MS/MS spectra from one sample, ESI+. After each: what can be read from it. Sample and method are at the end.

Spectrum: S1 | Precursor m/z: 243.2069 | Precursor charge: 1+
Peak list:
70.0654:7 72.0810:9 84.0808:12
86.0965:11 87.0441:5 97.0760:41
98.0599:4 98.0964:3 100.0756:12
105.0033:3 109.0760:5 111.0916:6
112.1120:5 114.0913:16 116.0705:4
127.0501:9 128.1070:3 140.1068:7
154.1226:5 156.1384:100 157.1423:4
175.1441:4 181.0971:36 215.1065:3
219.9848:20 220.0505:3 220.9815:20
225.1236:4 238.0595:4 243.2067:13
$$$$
Best ion formula, uncertain: C13H27N2O2+. It comes off at 0.4 min.
Annotated peaks: 70.0654 C4H8N+ (C9H19NO2 lost); 72.0810 C4H10N+ (C9H17NO2 lost); 84.0808 C5H10N+ (C8H17NO2 lost); 86.0965 C5H12N+ (C8H15NO2 lost); 87.0441 C4H7O2+ (C9H20N2 lost); 97.0760 C5H9N2+ (C8H18O2 lost); 100.0756 C5H10NO+ (C8H17NO lost); 109.0760 C6H9N2+ (C7H18O2 lost); 111.0916 C6H11N2+ (C7H16O2 lost); 112.1120 C7H14N+ (C6H13NO2 lost); 114.0913 C6H12NO+ (C7H15NO lost); 116.0705 C5H10NO2+ (C8H17N lost); 140.1068 C8H14NO+ (C5H13NO lost); 154.1226 C9H16NO+ (C4H11NO lost); 156.1384 C9H18NO+ (C4H9NO lost); 175.1441 C8H19N2O2+ (C5H8 lost); 243.2067 C13H27N2O2+ (precursor)

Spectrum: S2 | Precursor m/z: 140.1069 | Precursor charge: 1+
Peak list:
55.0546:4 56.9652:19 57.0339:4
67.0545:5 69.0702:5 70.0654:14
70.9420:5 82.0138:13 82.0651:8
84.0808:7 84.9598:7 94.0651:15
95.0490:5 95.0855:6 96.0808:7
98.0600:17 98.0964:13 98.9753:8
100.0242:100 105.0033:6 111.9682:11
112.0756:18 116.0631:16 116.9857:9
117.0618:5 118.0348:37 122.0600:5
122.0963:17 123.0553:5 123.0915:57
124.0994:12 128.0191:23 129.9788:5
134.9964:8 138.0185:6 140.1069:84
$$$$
Best ion formula, uncertain: C8H14NO+. Much of the strong signal is not assigned to this ion. It comes off at 0.5 min.

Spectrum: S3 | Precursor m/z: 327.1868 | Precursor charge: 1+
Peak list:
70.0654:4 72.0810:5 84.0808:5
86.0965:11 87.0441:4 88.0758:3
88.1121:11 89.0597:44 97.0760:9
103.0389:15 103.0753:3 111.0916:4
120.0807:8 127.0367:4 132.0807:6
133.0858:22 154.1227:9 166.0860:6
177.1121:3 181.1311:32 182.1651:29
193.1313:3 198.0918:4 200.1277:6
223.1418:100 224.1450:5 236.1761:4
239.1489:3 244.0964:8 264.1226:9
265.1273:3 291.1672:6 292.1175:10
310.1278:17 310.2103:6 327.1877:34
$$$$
Fragments with one fitting formula: 154.1227 C9H16NO+, 132.0807 C9H10N+, 120.0807 C8H10N+, 103.0389 C4H7O3+, 97.0760 C5H9N2+, 89.0597 C4H9O2+, 88.1121 C5H14N+, 86.0965 C5H12N+, 72.0810 C4H10N+. No formula scored well. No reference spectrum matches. It comes off at 0.6 min.

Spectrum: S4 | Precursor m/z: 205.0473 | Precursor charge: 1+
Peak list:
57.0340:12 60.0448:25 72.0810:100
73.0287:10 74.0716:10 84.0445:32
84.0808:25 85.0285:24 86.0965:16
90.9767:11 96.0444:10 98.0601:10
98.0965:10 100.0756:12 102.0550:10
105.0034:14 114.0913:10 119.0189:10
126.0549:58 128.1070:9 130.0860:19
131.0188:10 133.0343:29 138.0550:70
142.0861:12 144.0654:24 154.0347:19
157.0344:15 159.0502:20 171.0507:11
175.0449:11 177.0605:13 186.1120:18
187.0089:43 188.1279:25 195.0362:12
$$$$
Fragments with one fitting formula: 138.0550 C7H8NO2+, 126.0549 C6H8NO2+, 102.0550 C4H8NO2+, 100.0756 C5H10NO+, 98.0601 C5H8NO+, 96.0444 C5H6NO+, 85.0285 C4H5O2+, 84.0445 C4H6NO+, 74.0716 C2H8N3+, 73.0287 C3H5O2+, 72.0810 C4H10N+, 60.0448 C2H6NO+, 57.0340 C3H5O+. No formula scored well. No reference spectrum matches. It comes off at 0.3 min.

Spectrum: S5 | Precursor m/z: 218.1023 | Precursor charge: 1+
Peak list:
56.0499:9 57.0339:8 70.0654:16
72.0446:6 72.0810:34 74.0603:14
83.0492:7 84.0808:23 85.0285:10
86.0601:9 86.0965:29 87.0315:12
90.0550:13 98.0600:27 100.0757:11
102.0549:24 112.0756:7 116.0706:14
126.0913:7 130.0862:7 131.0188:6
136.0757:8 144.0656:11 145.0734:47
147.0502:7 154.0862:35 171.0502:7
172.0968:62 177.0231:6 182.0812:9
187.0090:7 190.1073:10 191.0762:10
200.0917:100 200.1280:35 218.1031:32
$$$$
Likely formula C9H15NO5 ([M+H]+, ion C9H16NO5+). This scan alone may not settle the call. It comes off at 0.3 min.
Annotated peaks: 56.0499 C3H6N+ (C6H10O5 lost); 57.0339 C3H5O+ (C6H11NO4 lost); 70.0654 C4H8N+ (C5H8O5 lost); 72.0446 C3H6NO+ (C6H10O4 lost); 72.0810 C4H10N+ (C5H6O5 lost); 74.0603 C3H8NO+ (C6H8O4 lost); 83.0492 C5H7O+ (C4H9NO4 lost); 84.0808 C5H10N+ (C4H6O5 lost); 85.0285 C4H5O2+ (C5H11NO3 lost); 86.0601 C4H8NO+ (C5H8O4 lost); 86.0965 C5H12N+ (C4H4O5 lost); 90.0550 C3H8NO2+ (C6H8O3 lost); 98.0600 C5H8NO+ (C4H8O4 lost); 100.0757 C5H10NO+ (C4H6O4 lost); 102.0549 C4H8NO2+ (C5H8O3 lost); 112.0756 C6H10NO+ (C3H6O4 lost); 116.0706 C5H10NO2+ (C4H6O3 lost); 126.0913 C7H12NO+ (C2H4O4 lost); 130.0862 C6H12NO2+ (C3H4O3 lost); 136.0757 C8H10NO+ (CH6O4 lost); 144.0656 C6H10NO3+ (C3H6O2 lost); 154.0862 C8H12NO2+ (CH2O2 + H2O lost); 172.0968 C8H14NO3+ (CH2O2 lost); 182.0812 C9H12NO3+ (2 H2O lost); 190.1073 C8H16NO4+ (CO lost); 200.0917 C9H14NO4+ (H2O lost); 218.1031 C9H16NO5+ (precursor)

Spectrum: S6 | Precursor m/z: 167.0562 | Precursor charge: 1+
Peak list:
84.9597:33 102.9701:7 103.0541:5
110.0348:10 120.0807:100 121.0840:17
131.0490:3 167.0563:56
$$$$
Best ion formula, uncertain: C6H7N4O2+. This spectrum alone may not be enough to confirm it. Much of the strong signal is not assigned to this ion. It comes off at 0.4 min.

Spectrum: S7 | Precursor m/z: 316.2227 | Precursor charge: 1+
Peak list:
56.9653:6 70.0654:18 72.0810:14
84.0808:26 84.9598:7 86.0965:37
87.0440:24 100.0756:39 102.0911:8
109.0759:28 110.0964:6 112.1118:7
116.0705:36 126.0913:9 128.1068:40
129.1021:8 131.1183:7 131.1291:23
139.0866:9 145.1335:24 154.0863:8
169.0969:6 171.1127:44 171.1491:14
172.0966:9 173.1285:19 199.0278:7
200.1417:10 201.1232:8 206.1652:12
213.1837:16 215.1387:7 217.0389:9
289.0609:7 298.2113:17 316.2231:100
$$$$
Best ion formula, uncertain: C15H30N3O4+. It comes off at 0.6 min.
Candidates for C15H29N3O4 [M+H]+, with the chance of each: 35% CCC(C)C(NC(=O)NCCCN1CCOCC1)C(=O)OC; 65% none of these
Annotated peaks: 70.0654 C4H8N+; 72.0810 C4H10N+; 84.0808 C5H10N+; 86.0965 C5H12N+; 87.0440 C4H7O2+; 100.0756 C5H10NO+; 102.0911 C5H12NO+; 109.0759 C6H9N2+; 110.0964 C7H12N+; 112.1118 C7H14N+; 116.0705 C5H10NO2+; 126.0913 C7H12NO+ (C8H18N2O3 lost); 128.1068 C7H14NO+ (C8H16N2O3 lost); 129.1021 C6H13N2O+ (C9H17NO3 lost); 131.1183 C6H15N2O+ (C9H15NO3 lost); 139.0866 C7H11N2O+ (C8H19NO3 lost); 145.1335 C7H17N2O+ (C8H13NO3 lost); 154.0863 C8H12NO2+ (C7H18N2O2 lost); 169.0969 C8H13N2O2+ (C7H17NO2 lost); 171.1127 C8H15N2O2+ (C7H15NO2 lost); 171.1491 C9H19N2O+ (C6H11NO3 lost); 172.0966 C8H14NO3+ (C7H16N2O lost); 173.1285 C8H17N2O2+ (C7H13NO2 lost); 201.1232 C9H17N2O3+ (C6H13NO lost); 206.1652 C12H20N3+ (C3H10O4 lost); 215.1387 C10H19N2O3+ (C5H11NO lost); 316.2231 C15H30N3O4+ (precursor)

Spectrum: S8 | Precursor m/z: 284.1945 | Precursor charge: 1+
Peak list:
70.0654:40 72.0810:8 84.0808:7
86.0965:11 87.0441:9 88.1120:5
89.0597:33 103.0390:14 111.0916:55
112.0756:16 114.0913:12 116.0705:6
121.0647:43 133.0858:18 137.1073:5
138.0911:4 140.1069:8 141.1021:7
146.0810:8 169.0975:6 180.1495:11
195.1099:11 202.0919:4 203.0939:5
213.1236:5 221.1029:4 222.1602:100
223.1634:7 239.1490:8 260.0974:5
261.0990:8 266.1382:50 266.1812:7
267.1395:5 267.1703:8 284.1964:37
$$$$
Fragments with one fitting formula: 146.0810 C6H12NO3+, 116.0705 C5H10NO2+, 114.0913 C6H12NO+, 103.0390 C4H7O3+, 89.0597 C4H9O2+, 87.0441 C4H7O2+, 86.0965 C5H12N+, 84.0808 C5H10N+, 72.0810 C4H10N+, 70.0654 C4H8N+. No formula scored well. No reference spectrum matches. It comes off at 0.5 min.

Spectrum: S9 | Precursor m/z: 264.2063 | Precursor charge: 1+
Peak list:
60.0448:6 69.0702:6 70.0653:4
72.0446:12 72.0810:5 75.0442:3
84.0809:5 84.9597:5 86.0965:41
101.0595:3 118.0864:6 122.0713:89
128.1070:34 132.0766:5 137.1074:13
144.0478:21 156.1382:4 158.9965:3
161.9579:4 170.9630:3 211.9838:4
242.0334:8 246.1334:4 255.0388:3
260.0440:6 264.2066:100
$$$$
Fragments with one fitting formula: 137.1074 C8H13N2+, 128.1070 C7H14NO+, 122.0713 C6H8N3+, 86.0965 C5H12N+, 84.0809 C5H10N+, 72.0810 C4H10N+, 72.0446 C3H6NO+, 69.0702 C5H9+, 60.0448 C2H6NO+. Formula candidates: C15H26N3O+ 0.21. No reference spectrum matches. It comes off at 0.6 min.

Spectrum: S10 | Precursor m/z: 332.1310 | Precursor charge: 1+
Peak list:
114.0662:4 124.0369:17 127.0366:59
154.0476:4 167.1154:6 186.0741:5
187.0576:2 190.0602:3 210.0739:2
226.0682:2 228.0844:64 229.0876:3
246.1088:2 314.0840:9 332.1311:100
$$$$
Likely formula C12H23NO8 ([M+Na]+, ion C12H23NNaO8+). Likely class: Organooxygen compounds. Another ion of the same compound would help confirm this. It comes off at 0.3 min.
Annotated peaks: 124.0369 C4H7NNaO2+; 127.0366 C4H8NaO3+; 154.0476 C5H9NNaO3+ (C7H14O5 lost); 186.0741 C6H13NNaO4+ (C6H10O4 lost); 228.0844 C8H15NNaO5+ (C4H8O3 lost); 332.1311 C12H23NNaO8+ (precursor)

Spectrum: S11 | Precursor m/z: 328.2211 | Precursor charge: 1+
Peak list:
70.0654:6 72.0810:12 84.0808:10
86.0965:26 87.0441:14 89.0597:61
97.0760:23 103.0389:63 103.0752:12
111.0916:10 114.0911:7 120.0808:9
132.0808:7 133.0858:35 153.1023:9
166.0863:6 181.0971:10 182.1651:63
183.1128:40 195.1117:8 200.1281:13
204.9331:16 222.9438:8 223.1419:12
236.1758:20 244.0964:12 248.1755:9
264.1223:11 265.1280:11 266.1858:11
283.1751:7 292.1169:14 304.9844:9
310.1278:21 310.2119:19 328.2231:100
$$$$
Neutral losses: H2O to 310.2119. Fragments with one fitting formula: 120.0808 C8H10N+, 114.0911 C6H12NO+, 111.0916 C6H11N2+, 103.0752 C5H11O2+, 103.0389 C4H7O3+, 97.0760 C5H9N2+, 89.0597 C4H9O2+, 87.0441 C4H7O2+, 86.0965 C5H12N+, 84.0808 C5H10N+, 72.0810 C4H10N+, 70.0654 C4H8N+. No formula scored well. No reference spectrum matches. It comes off at 0.6 min.

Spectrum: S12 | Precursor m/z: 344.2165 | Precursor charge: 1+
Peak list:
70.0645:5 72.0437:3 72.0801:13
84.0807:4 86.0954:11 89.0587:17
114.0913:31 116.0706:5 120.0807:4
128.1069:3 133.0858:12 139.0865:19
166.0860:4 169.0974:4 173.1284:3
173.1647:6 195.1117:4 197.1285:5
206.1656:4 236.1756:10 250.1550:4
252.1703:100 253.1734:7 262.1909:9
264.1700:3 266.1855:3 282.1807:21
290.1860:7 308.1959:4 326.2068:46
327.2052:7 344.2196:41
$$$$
Neutral losses: H2O to 326.2068. Formula candidates: C16H30N3O5+ 0.70. The first would be C16H29N3O5 as [M+H]+. Under C16H30N3O5+: fragment formulas: 326.2068 C16H28N3O4+, 308.1959 C16H26N3O3+, 290.1860 C16H24N3O2+, 282.1807 C14H24N3O3+, 262.1909 C15H24N3O+, 252.1703 C13H22N3O2+, 236.1756 C13H22N3O+, 206.1656 C12H20N3+, 197.1285 C10H17N2O2+, 173.1647 C9H21N2O+, 139.0865 C7H11N2O+, 120.0807 C8H10N+, 116.0706 C5H10NO2+, 114.0913 C6H12NO+, 86.0954 C5H12N+, 84.0807 C5H10N+, 72.0801 C4H10N+, 70.0645 C4H8N+. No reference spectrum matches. It comes off at 0.5 min.

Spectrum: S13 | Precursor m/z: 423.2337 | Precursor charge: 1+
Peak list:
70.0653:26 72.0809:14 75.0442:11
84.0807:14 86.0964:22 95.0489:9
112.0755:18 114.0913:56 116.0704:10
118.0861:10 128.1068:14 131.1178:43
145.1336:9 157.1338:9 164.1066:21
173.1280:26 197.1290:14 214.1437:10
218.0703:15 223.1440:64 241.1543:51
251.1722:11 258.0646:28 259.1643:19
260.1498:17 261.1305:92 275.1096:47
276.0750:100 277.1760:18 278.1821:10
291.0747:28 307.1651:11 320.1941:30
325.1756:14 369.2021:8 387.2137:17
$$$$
Neutral losses: 2 H2O to 387.2137, C6H10O4 to 277.1760. Fragments with one fitting formula: 173.1280 C8H17N2O2+, 164.1066 C10H14NO+, 157.1338 C8H17N2O+, 145.1336 C7H17N2O+, 131.1178 C6H15N2O+, 128.1068 C7H14NO+, 118.0861 C5H12NO2+, 116.0704 C5H10NO2+, 114.0913 C6H12NO+, 112.0755 C6H10NO+, 95.0489 C6H7O+, 86.0964 C5H12N+, 84.0807 C5H10N+, 75.0442 C3H7O2+, 72.0809 C4H10N+, 70.0653 C4H8N+. No formula scored well. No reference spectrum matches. It comes off at 0.5 min.

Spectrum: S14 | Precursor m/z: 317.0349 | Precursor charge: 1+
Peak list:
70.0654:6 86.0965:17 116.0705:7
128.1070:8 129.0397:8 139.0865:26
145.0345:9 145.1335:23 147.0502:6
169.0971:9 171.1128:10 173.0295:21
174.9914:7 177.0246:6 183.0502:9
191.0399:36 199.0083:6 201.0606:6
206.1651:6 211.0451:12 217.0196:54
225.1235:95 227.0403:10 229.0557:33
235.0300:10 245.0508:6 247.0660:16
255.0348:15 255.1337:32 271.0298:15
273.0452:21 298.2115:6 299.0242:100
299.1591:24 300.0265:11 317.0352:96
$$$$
Neutral losses: H2O to 299.0242, CO2 to 273.0452, CH2O2 to 271.0298. Fragments with one fitting formula: 116.0705 C5H10NO2+, 86.0965 C5H12N+, 70.0654 C4H8N+. No formula scored well. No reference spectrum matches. It comes off at 0.4 min.

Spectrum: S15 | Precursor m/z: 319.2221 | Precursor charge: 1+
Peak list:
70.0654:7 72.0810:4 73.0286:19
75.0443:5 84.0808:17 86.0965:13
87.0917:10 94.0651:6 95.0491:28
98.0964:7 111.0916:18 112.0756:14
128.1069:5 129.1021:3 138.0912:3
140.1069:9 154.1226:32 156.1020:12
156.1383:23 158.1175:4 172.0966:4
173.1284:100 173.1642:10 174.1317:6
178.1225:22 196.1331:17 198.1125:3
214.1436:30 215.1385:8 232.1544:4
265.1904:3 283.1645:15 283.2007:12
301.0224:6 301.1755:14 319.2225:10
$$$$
Best ion formula, uncertain: C15H31N2O5+. This spectrum alone may not be enough to confirm it. It comes off at 0.4 min.
Annotated peaks: 70.0654 C4H8N+; 72.0810 C4H10N+; 73.0286 C3H5O2+; 75.0443 C3H7O2+; 84.0808 C5H10N+; 86.0965 C5H12N+; 87.0917 C4H11N2+; 94.0651 C6H8N+; 95.0491 C6H7O+; 98.0964 C6H12N+; 111.0916 C6H11N2+; 112.0756 C6H10NO+; 128.1069 C7H14NO+ (C8H17NO4 lost); 140.1069 C8H14NO+ (C7H17NO4 lost); 154.1226 C9H16NO+ (C6H15NO4 lost); 156.1020 C8H14NO2+ (C7H17NO3 lost); 156.1383 C9H18NO+ (C6H13NO4 lost); 172.0966 C8H14NO3+ (C7H17NO2 lost); 173.1284 C8H17N2O2+ (C7H14O3 lost); 173.1642 C9H21N2O+ (C6H10O4 lost); 214.1436 C11H20NO3+ (C4H11NO2 lost); 215.1385 C10H19N2O3+ (C5H12O2 lost); 232.1544 C11H22NO4+ (C4H9NO lost); 283.2007 C15H27N2O3+ (2 H2O lost); 319.2225 C15H31N2O5+ (precursor)

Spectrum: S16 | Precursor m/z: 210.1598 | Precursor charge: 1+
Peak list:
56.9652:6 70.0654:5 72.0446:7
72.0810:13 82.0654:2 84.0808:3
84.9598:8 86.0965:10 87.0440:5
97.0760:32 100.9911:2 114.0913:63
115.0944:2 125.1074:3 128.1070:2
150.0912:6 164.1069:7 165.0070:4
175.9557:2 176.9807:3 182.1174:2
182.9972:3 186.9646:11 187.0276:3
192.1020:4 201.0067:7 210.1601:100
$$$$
Best ion formula, uncertain: C11H20N3O+. It comes off at 0.6 min.
Annotated peaks: 70.0654 C4H8N+ (C7H12N2O lost); 72.0446 C3H6NO+ (C8H14N2 lost); 72.0810 C4H10N+ (C7H10N2O lost); 84.0808 C5H10N+ (C6H10N2O lost); 86.0965 C5H12N+ (C6H8N2O lost); 97.0760 C5H9N2+ (C6H11NO lost); 114.0913 C6H12NO+ (C5H8N2 lost); 125.1074 C7H13N2+ (C4H7NO lost); 150.0912 C9H12NO+ (C2H8N2 lost); 164.1069 C10H14NO+ (CH6N2 lost); 210.1601 C11H20N3O+ (precursor)

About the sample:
Sample origin: Homo sapiens
MS platform: Q Exactive
Study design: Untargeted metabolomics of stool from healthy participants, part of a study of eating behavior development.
Material: stool
Method: C18 RP-UHPLC, Q Exactive, positive mode
Extract: ethanol-water (9:1)
Clinical group: healthy
Data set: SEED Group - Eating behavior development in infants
